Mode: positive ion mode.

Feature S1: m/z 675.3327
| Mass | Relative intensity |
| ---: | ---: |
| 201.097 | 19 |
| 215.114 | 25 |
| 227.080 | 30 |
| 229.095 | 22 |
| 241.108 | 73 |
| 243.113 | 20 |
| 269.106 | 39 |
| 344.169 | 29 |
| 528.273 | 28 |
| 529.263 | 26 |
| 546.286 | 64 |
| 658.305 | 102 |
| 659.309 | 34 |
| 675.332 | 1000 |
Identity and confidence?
Mass differences fit NH3 to 658.305, C5H7NO3 to 546.286. Ranked ion formulas (unconfirmed): C38H47N2O9+ (score 0.44, explains 92%). It comes off at 35 s.

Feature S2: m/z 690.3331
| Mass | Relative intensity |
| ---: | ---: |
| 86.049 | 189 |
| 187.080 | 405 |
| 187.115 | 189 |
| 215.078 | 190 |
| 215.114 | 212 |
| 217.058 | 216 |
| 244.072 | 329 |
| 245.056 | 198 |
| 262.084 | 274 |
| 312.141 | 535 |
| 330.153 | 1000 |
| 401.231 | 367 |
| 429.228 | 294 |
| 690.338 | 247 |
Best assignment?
Ranked ion formulas (unconfirmed): C36H52NO10S+ (score 0.13, explains 96%). It comes off at 83 s.

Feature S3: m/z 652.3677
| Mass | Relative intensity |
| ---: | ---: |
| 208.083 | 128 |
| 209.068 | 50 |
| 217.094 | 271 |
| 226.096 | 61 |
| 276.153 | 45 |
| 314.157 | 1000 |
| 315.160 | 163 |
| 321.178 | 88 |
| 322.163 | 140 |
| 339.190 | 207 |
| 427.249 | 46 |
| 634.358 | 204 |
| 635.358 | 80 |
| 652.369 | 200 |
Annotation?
Mass differences fit H2O to 634.358. It comes off at 155 s.

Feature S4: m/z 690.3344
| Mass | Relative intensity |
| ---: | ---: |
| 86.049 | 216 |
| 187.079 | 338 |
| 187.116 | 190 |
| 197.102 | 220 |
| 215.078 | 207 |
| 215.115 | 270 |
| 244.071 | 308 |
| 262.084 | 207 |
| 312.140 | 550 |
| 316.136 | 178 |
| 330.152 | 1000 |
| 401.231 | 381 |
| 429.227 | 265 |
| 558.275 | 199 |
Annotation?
Ranked ion formulas (unconfirmed): C36H52NO10S+ (score 0.32, explains 95%). It comes off at 117 s.

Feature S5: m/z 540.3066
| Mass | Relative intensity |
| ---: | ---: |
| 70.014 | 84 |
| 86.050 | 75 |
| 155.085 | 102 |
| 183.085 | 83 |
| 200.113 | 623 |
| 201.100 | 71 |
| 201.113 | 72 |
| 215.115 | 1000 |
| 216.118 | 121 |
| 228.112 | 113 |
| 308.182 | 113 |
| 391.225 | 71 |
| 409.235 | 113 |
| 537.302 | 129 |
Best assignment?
Unassigned. It comes off at 188 s.

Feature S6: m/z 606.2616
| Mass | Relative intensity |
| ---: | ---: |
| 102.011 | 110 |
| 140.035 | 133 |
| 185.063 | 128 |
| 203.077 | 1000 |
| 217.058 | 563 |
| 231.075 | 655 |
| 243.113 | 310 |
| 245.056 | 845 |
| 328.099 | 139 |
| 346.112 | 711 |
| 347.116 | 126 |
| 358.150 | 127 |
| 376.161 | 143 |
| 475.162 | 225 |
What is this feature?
No confident match or formula. It comes off at 140 s.

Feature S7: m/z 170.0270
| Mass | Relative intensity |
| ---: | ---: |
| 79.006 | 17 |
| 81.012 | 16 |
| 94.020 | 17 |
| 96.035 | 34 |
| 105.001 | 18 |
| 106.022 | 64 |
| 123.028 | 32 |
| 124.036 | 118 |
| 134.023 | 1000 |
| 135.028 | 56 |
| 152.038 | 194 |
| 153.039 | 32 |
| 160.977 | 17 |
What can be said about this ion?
Ranked ion formulas (unconfirmed): C7H8NO2S+ (score 0.50, explains 36%). It comes off at 21 s.

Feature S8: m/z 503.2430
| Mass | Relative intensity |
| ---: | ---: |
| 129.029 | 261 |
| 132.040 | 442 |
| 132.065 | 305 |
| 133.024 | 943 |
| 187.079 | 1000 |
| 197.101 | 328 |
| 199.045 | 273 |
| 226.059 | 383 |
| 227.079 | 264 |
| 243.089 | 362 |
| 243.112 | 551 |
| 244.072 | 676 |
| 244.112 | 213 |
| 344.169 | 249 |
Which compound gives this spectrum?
Low-mass fragments fit 132.065 C5H10NO3+. It comes off at 79 s.

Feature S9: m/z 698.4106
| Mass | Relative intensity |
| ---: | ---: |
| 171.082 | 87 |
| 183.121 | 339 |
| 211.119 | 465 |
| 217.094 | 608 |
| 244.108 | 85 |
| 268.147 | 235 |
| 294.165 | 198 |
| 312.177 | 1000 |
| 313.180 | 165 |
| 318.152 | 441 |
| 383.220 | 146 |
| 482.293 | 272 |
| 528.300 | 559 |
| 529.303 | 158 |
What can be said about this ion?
Ranked ion formulas (unconfirmed): C40H60NO7S+ (score 0.12, explains 100%). It comes off at 164 s.

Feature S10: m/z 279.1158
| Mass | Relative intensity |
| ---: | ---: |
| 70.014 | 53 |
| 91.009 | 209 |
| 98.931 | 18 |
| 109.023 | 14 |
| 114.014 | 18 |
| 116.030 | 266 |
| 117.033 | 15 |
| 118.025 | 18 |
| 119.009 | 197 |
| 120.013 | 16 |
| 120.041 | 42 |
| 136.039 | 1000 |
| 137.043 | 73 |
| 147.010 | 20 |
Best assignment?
Ranked ion formulas (unconfirmed): C14H19N2O2S+ (score 0.14, explains 63%). It comes off at 49 s.

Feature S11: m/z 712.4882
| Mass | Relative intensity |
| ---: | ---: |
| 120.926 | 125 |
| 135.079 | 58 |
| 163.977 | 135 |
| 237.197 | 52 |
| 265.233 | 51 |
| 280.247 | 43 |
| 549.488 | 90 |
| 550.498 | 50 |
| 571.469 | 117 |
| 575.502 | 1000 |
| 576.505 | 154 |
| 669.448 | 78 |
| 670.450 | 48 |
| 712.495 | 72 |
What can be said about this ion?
Tentatively the lipid PE 32:1 (C37H72NO8P, [M+Na]+). It comes off at 302 s.
Peaks:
  712.495: C37H72NNaO8P+ (precursor)
  669.448: C35H67NaO8P+ loss of C2H5N
  575.502: C35H68NaO4+
  571.469: C35H64NaO4+

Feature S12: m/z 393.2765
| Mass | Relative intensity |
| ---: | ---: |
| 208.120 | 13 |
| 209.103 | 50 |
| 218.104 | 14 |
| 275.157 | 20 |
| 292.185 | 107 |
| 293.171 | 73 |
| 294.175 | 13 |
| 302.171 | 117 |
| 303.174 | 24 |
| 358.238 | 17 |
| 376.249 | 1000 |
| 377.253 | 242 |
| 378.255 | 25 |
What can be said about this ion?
Mass differences fit NH3 to 376.249. Ranked ion formulas (unconfirmed): C22H37N2O4+ (score 0.74, explains 61%). If right, neutral C22H36N2O4, [M+H]+. It comes off at 270 s.

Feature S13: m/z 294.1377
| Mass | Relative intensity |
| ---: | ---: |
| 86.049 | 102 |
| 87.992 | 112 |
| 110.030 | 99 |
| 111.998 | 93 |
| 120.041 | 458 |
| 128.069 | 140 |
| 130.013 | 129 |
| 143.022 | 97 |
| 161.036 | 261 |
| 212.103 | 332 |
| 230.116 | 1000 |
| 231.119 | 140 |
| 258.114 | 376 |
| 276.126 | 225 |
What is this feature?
Mass differences fit H2O to 276.126. It comes off at 24 s.

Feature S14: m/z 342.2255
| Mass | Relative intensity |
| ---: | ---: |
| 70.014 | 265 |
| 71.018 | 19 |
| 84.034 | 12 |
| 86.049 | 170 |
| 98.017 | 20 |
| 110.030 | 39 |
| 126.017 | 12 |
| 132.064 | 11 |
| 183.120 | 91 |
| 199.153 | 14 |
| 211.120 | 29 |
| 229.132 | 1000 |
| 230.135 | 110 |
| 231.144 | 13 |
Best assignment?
No confident match or formula. It comes off at 170 s.

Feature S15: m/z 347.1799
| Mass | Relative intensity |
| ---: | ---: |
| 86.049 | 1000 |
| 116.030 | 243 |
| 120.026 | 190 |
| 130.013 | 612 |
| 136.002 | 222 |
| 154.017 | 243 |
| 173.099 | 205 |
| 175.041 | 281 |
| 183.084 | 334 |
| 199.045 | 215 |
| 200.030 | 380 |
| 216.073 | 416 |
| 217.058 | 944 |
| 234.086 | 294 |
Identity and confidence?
Not annotated. It comes off at 26 s.

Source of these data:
Source: Paenibacillus peoriae
Mass spectrometer: impact HD
Run details: setting: growth temperature 30 C; extract: water; medium: DSMZ medium 535; strain: DSM 8320
Project: Untargeted LC-MS/MS bacterial exometabolome
Tags: Natural products
